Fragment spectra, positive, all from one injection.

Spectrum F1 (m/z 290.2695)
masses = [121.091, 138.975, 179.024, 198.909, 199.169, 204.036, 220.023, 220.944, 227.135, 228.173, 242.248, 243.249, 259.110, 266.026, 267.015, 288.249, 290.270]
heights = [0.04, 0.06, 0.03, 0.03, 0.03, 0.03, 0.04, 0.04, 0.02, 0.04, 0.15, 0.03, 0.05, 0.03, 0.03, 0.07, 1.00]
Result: Best ion formula, uncertain: C16H36NO3+. RT = 4.7 min

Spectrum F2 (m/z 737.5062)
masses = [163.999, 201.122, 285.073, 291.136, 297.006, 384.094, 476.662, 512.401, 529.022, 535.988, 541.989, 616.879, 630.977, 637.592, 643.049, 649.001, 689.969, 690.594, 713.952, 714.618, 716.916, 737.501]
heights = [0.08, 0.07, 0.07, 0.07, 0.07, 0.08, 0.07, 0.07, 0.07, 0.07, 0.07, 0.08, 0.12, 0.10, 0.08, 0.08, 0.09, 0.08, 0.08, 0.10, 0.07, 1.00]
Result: Best ion formula, uncertain: C36H74NaO13+. Another ion of the same compound would help confirm this. RT = 5.4 min

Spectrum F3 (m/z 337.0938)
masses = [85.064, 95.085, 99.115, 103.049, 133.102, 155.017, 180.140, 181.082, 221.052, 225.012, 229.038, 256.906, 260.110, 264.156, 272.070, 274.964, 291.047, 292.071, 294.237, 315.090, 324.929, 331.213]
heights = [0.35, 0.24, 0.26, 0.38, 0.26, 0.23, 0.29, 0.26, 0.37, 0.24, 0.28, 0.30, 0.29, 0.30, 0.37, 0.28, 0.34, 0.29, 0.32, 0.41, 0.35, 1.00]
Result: Mass differences fit CH3NO to 292.071. Low-mass fragments fit 133.102 C10H13+, 103.049 C3H7N2O2+. Formula: undetermined. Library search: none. RT = 4.2 min

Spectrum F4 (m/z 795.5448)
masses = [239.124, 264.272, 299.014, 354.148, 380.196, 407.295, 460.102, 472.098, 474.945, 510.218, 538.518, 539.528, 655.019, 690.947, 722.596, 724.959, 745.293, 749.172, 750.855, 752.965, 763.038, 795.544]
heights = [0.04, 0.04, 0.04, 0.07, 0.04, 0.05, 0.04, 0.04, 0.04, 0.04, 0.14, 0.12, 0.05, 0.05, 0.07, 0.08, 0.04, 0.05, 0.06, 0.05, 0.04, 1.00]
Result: Best ion formula, uncertain: C39H80NaO14+. Another ion of the same compound would help confirm this. RT = 5.6 min

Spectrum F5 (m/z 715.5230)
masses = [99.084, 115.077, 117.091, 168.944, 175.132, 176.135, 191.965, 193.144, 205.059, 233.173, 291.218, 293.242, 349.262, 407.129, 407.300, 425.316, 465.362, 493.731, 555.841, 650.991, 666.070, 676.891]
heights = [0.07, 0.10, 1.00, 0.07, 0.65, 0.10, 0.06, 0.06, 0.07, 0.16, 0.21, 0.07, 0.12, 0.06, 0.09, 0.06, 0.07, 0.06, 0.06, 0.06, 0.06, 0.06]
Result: Tentatively PPG (12), CC(O)COC(C)COC(C)COC(C)COC(C)COC(C)COC(C)COC(C)COC(C)COC(C)COC(C)COC(C)CO (C36H74O13, [M+H]+). RT = 5.4 min.
Assigned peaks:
- 115.077 C6H11O2+
- 117.091 C6H13O2+
- 175.132 C9H19O3+
- 193.144 C9H21O4+
- 233.173 C12H25O4+
- 291.218 C15H31O5+
- 407.300 C21H43O7+
Structure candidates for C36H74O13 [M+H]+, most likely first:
- PPG (12), CC(O)COC(C)COC(C)COC(C)COC(C)COC(C)COC(C)COC(C)COC(C)COC(C)COC(C)COC(C)CO: 0.63
- something else: 0.37

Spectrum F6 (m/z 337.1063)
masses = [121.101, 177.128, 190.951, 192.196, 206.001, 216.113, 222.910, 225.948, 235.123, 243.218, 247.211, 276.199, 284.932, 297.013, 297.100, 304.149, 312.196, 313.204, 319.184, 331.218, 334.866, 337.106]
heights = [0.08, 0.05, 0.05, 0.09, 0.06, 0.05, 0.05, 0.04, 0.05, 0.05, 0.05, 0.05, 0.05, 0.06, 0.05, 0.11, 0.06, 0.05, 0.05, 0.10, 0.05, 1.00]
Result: Best ion formula, uncertain: C18H18NaO5+. Another ion of the same compound would help confirm this. RT = 4.8 min

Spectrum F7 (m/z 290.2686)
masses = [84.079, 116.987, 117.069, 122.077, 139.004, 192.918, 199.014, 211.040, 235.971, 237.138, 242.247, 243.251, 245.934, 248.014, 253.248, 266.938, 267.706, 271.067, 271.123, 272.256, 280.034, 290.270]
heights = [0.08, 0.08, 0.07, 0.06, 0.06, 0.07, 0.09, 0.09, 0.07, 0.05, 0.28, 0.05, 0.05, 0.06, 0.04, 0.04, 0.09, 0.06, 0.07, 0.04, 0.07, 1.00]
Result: Best ion formula, uncertain: C16H36NO3+. RT = 4.7 min

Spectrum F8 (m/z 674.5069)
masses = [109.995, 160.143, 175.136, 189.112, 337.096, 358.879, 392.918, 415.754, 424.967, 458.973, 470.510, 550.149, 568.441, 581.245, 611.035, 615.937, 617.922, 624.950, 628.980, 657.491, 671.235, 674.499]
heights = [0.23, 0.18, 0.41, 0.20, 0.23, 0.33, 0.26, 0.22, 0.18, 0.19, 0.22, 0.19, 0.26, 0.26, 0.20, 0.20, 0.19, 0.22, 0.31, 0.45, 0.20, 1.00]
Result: Best ion formula, uncertain: C33H72NO12+. A better scan would help confirm this. Much of the strong signal is not assigned to this ion. RT = 5.1 min

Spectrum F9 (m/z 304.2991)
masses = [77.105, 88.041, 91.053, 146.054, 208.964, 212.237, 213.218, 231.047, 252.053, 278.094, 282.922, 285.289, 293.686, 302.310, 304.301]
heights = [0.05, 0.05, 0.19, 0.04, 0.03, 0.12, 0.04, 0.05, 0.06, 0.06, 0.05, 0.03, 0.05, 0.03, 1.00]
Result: [M]+ of C21H38N; a weak lead is Benzododecinium, CCCCCCCCCCCC[N+](C)(C)Cc1ccccc1 or something close to it. RT = 5.7 min

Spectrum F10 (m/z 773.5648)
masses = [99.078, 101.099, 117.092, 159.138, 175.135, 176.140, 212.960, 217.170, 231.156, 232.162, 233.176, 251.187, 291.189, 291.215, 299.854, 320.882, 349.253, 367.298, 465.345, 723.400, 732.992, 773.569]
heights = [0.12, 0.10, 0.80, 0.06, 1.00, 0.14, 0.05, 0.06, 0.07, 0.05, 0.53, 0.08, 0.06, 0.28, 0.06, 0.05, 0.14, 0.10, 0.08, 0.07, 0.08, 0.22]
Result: Best ion formula, uncertain: C39H81O14+. RT = 5.7 min.
Assigned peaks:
- 117.092 C6H13O2+
- 159.138 C9H19O2+
- 233.176 C12H25O4+
- 251.187 C12H27O5+
- 291.215 C15H31O5+
- 349.253 C25H33O+
- 367.298 C26H39O+
- 465.345 C24H49O8+
- 773.569 C39H81O14+ precursor
Structure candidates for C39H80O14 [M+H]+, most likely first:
- CC(O)COC(C)COC(C)COC(C)COC(C)COC(C)COC(C)COC(C)COC(C)COC(C)COC(C)COC(C)COC(C)CO: 0.38
- something else: 0.62

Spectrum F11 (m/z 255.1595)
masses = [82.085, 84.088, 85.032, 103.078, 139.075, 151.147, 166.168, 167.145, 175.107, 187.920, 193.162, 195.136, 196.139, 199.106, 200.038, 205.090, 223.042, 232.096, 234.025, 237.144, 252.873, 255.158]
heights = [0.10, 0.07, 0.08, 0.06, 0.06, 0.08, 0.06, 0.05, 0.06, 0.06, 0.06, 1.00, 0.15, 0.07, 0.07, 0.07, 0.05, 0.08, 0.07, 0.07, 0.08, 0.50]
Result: Best ion formula, uncertain: C14H23O4+. RT = 4.3 min

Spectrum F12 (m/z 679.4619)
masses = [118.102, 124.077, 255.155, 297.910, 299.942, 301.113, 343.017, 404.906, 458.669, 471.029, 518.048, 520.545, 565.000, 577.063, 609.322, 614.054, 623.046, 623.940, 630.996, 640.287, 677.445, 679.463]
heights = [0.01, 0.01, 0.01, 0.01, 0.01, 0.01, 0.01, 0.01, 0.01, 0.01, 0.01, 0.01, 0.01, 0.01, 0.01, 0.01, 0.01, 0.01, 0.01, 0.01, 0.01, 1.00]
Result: Best ion formula, uncertain: C33H68NaO12+. Another ion of the same compound would help confirm this. RT = 5.1 min

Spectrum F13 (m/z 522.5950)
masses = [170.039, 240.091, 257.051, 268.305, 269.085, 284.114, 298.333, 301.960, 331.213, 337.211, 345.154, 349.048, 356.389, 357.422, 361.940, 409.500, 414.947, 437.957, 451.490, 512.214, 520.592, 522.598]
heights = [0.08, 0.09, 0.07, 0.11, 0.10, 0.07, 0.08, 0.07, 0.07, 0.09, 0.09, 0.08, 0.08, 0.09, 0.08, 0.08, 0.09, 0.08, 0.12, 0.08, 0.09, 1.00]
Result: Best ion formula, uncertain: C36H76N+. A better scan would help confirm this. RT = 3.1 min

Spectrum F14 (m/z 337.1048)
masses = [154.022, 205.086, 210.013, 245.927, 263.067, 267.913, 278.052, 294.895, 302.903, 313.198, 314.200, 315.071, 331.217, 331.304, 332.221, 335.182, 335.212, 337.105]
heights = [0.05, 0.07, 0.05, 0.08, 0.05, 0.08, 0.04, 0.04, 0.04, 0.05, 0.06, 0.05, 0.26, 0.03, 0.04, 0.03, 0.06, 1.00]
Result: Best ion formula, uncertain: C18H18NaO5+. Another ion of the same compound would help confirm this. RT = 4.7 min

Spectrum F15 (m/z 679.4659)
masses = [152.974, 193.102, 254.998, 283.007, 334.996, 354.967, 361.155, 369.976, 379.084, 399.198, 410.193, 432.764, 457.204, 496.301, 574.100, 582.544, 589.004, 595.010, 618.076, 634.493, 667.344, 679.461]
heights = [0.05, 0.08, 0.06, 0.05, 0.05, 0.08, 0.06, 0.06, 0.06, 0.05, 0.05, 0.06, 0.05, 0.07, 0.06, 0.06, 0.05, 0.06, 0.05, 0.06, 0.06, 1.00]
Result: Best ion formula, uncertain: C33H68NaO12+. Another ion of the same compound would help confirm this. RT = 5.1 min

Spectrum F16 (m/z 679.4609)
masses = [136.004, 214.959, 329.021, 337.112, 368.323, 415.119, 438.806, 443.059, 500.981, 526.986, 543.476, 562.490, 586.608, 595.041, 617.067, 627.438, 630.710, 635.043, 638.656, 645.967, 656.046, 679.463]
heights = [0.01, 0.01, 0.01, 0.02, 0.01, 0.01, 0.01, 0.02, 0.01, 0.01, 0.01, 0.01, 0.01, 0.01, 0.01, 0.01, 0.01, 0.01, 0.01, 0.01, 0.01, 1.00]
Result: Best ion formula, uncertain: C33H68NaO12+. Another ion of the same compound would help confirm this. RT = 5.1 min

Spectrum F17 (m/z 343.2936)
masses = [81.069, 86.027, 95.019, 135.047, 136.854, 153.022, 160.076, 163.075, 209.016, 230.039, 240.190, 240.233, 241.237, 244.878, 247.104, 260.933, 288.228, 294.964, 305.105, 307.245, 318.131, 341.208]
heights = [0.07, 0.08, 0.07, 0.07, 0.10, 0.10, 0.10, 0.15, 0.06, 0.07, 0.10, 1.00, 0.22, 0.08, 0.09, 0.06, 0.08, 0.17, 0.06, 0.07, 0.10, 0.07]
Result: Best ion formula, uncertain: C19H39N2O3+. RT = 4.6 min.
Assigned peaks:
- 81.069 C6H9+
- 163.075 C10H11O2+ loss of C9H28N2O
- 240.233 C15H30NO+ loss of C4H9NO2

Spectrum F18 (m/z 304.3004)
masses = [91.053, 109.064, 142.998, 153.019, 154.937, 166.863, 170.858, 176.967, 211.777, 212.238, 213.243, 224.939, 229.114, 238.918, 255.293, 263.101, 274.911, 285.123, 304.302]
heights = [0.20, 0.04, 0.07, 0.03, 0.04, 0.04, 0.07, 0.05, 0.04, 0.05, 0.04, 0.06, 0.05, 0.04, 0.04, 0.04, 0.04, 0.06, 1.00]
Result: The ion is C21H38N+. RT = 5.7 min

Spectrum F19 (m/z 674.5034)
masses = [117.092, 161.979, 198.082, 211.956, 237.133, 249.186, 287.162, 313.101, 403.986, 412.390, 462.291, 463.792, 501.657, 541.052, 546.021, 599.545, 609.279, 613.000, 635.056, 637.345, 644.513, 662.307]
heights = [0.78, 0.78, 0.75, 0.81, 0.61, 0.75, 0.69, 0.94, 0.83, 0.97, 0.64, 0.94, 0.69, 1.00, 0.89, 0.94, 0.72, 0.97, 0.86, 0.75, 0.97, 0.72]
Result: Best ion formula, uncertain: C33H72NO12+. A better scan would help confirm this. Much of the strong signal is not assigned to this ion. RT = 5.1 min

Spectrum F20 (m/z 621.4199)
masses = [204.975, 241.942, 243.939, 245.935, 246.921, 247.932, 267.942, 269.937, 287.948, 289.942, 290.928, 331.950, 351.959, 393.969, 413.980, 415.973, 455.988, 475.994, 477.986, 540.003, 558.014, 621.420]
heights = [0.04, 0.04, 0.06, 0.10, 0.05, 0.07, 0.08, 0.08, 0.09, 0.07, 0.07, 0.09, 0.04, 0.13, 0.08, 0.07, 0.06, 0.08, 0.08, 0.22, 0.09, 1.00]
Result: The ion is C30H62NaO11+. Another ion of the same compound would help confirm this. RT = 4.9 min

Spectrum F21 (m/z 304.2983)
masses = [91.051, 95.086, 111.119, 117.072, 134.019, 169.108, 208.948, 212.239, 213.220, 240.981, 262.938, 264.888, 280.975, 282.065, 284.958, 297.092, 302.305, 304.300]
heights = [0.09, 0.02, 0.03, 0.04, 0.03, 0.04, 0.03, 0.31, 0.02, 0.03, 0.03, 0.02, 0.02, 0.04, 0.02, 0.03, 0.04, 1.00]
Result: Best ion formula, uncertain: C21H38N+. RT = 5.7 min

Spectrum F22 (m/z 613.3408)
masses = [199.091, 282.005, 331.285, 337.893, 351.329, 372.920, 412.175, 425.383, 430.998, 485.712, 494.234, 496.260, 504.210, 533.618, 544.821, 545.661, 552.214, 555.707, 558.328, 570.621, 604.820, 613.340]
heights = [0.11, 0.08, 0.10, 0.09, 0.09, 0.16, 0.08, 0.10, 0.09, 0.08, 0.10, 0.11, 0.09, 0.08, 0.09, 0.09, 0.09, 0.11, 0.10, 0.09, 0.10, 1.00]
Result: The ion is C26H54NaO14+. Another ion of the same compound would help confirm this. RT = 2.8 min

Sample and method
Instrument: impact
Method: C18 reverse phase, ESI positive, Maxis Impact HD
Run type: blank
Project: Malawi Legume Study
Tags: Stool, metabolomics
